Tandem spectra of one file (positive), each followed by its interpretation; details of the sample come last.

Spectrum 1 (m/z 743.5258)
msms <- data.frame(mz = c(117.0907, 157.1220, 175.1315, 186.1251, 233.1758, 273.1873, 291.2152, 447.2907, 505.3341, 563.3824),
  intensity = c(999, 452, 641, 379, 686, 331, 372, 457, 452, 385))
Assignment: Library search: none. No confident formula. Small ions: 157.1220 C9H17O2+, 117.0907 C6H13O2+. RT 633 s.

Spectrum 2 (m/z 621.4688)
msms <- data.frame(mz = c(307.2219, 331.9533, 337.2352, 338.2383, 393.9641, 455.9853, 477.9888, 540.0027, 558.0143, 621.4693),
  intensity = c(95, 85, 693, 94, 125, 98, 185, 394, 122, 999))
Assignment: Ion formula probably C35H66NaO7+. A better scan would help confirm this. RT 502 s.

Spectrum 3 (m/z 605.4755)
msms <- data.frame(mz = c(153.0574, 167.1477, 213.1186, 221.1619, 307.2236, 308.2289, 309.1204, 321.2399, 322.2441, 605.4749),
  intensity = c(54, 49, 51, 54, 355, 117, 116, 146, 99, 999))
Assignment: Ion formula probably C35H66NaO6+. A better scan would help confirm this. RT 559 s.

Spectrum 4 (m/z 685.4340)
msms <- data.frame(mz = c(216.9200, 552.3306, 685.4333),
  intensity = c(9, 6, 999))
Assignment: Ion formula probably C42H63NaO4P+. Another ion of the same compound would help confirm this. RT 704 s.

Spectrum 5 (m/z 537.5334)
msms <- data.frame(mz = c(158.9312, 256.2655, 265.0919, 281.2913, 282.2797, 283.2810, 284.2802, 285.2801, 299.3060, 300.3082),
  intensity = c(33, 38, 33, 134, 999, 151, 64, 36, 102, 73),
  label = c(NA, NA, NA, NA, "C18H36NO+", NA, NA, NA, "C18H39N2O+", NA))
Assignment: Likely formula C34H68N2O2 ([M+H]+, ion C34H69N2O2+). A better scan would help confirm this. Estimated probability 0.91. RT 608 s.
Chance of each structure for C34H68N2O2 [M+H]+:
  N-[2-(hexadecanoylamino)ethyl]hexadecanamide, CCCCCCCCCCCCCCCC(=O)NCCNC(=O)CCCCCCCCCCCCCCC 0.45
  something else 0.55

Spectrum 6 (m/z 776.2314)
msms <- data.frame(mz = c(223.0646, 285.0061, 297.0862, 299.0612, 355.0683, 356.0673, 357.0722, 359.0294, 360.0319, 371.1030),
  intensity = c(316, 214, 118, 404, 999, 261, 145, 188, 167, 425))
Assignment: Likely siloxane background ion. Estimated probability 0.95. RT 612 s.

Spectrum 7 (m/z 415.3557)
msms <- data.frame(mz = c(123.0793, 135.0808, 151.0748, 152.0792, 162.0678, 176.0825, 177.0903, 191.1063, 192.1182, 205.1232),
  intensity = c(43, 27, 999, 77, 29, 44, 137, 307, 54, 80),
  label = c("C8H11O+", NA, "C9H11O2+", NA, NA, NA, "C11H13O2+", "C12H15O2+", NA, NA))
Assignment: Ion formula probably C28H47O2+. Class: Prenol lipids. Estimated probability 0.87. RT 438 s.
Chance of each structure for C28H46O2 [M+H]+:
  CC(C)=CCCC(C)CCCC(C)CCCC1(C)CCc2cc(O)c(C)c(C)c2O1 0.23
  CC(C)=CCCC(C)CCCC(C)CCCC1(C)CCc2c(C)c(O)cc(C)c2O1 0.13
  something else 0.64

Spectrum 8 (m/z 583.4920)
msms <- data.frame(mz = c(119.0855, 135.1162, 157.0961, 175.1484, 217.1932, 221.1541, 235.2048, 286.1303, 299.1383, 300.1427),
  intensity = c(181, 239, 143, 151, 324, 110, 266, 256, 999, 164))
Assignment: Ion formula probably C35H67O6+. Another ion of the same compound would help confirm this. Some main peaks are unassigned, so the spectrum may be mixed. RT 560 s.

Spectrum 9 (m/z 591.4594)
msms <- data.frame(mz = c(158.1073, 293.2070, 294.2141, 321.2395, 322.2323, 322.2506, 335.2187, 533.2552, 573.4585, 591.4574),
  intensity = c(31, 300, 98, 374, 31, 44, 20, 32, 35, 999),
  label = c(NA, "C16H30NaO3+", NA, "C18H34NaO3+", NA, "C20H34O3+•", "C18H32NaO4+", NA, NA, "precursor"))
Assignment: Ion formula probably C34H64NaO6+. A better scan would help confirm this. Estimated probability 0.73. RT 512 s.

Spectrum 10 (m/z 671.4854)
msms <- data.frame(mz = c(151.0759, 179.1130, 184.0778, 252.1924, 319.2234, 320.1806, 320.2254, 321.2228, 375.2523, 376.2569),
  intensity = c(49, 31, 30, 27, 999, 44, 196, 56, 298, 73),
  label = c("C9H11O2+", NA, NA, NA, "C18H32NaO3+", NA, NA, NA, "C23H35O4+", NA))
Assignment: Ion formula probably C39H68NaO7+. RT 438 s.

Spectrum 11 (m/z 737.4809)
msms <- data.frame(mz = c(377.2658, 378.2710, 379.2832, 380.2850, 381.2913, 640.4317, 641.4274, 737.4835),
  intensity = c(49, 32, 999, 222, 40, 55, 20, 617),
  label = c(NA, NA, NA, NA, NA, "C37H58N3O6+", NA, "precursor"))
Assignment: Likely formula C40H66N4O7 ([M+Na]+, ion C40H66N4NaO7+). Class: Polypeptides. Another ion of the same compound would help confirm this. Estimated probability 0.88. RT 496 s.

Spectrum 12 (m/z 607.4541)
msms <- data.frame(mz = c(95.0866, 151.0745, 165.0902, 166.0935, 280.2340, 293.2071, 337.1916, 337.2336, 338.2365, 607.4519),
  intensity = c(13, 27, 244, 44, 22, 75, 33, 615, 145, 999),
  label = c(NA, "C9H11O2+", "C10H13O2+", NA, NA, "C16H30NaO3+", NA, "C18H34NaO4+", NA, "precursor"))
Assignment: Ion formula probably C34H64NaO7+. RT 455 s.

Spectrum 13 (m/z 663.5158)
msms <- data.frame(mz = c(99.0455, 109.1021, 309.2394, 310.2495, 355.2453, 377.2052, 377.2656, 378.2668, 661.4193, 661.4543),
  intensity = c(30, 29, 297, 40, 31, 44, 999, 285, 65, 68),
  label = c(NA, NA, "C17H34NaO3+", NA, NA, NA, "C21H38NaO4+", NA, NA, NA))
Assignment: Ion formula probably C38H72NaO7+. Estimated probability 0.51. RT 466 s.

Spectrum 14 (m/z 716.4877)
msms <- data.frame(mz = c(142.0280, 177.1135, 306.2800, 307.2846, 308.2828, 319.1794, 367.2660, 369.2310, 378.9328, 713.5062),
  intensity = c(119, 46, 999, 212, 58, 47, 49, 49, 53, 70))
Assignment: Ion formula probably C38H71NO9P+. A better scan would help confirm this. RT 447 s.

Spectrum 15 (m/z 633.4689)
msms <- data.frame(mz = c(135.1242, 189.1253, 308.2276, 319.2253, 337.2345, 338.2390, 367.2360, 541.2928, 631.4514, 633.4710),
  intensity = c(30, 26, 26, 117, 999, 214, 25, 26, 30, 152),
  label = c(NA, NA, NA, "C20H31O3+", "C18H34NaO4+", NA, NA, NA, NA, "precursor"))
Assignment: Ion formula probably C36H66NaO7+. A better scan would help confirm this. Estimated probability 0.69. RT 479 s.

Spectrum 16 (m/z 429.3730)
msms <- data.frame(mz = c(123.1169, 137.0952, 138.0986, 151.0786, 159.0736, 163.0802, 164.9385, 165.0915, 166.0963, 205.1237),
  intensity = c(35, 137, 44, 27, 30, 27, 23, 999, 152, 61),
  label = c(NA, "C9H13O+", NA, NA, NA, NA, NA, "C10H13O2+", NA, NA))
Assignment: Ion formula probably C29H49O2+. A better scan would help confirm this. Estimated probability 0.72. RT 446 s.

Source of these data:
Organism or sample type: Mus musculus
Instrument: maXis
Preparation in this study: Fecal extracts analysed by LC-MS/MS on a maXis qTOF instrument; solvent blanks were run between samples.
This injection: treatment: antibiotics (ampicillin, vancomycin, neomycin, metronidazole) and bile acid gavage; time: 48 hours; material: feces; method: maXis qTOF, LC-MS/MS
Title: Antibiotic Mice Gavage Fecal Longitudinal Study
